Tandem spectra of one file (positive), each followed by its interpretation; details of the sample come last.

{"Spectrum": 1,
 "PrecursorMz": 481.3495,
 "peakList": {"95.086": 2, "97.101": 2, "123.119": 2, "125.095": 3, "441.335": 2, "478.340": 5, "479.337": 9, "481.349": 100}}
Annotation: By mass alone: 123.119 C9H15+, 97.101 C7H13+, 95.086 C7H11+. No formula scored well. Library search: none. tR 8.6 min.

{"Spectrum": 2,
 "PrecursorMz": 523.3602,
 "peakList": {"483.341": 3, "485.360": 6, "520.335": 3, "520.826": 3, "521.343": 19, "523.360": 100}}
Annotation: Tentative composition C28H52NaO7+. A better scan would help confirm this. tR 8.6 min.

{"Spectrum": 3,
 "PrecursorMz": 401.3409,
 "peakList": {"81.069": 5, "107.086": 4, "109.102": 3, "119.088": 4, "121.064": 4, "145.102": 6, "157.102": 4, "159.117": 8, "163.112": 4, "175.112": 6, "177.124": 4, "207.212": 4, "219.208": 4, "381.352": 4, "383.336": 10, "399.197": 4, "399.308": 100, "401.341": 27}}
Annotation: Tentative composition C27H45O2+. A better scan would help confirm this. Much of the strong signal is not assigned to this ion. tR 9.0 min.

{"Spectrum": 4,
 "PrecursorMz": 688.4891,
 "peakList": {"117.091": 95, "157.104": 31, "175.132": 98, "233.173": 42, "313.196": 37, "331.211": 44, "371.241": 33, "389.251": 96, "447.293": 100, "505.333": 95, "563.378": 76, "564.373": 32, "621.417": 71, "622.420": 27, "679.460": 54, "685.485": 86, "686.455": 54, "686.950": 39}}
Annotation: Candidate ion formulas, none certain: C37H71NO8P+, score 0.12. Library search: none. tR 9.0 min.

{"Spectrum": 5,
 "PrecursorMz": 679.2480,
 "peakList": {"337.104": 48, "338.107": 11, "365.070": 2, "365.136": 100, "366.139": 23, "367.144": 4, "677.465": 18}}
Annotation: Candidate ion formulas, none certain: C29H43O18+, score 0.17. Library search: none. tR 9.5 min.

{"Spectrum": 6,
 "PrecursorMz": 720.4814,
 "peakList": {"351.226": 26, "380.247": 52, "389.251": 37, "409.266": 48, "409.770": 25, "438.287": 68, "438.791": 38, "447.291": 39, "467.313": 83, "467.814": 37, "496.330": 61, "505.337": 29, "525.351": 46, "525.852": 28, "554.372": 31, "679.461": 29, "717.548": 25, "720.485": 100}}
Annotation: Candidate ion formulas, none certain: C37H71NO10P+, score 0.15. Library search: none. tR 9.5 min.

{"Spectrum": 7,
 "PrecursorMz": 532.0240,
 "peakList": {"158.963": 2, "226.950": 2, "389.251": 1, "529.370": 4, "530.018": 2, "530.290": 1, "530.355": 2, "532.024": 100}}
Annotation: Likely inorganic or metal-containing ion. A better scan would help confirm this. (p = 0.63). tR 9.6 min.

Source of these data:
Acquired on: impact
Method: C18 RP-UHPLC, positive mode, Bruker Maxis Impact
Run type: blank
Title: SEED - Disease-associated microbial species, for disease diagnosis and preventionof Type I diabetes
Tags: SEED Grants, GNPS, Metabolomics, Type 1 Diabetes
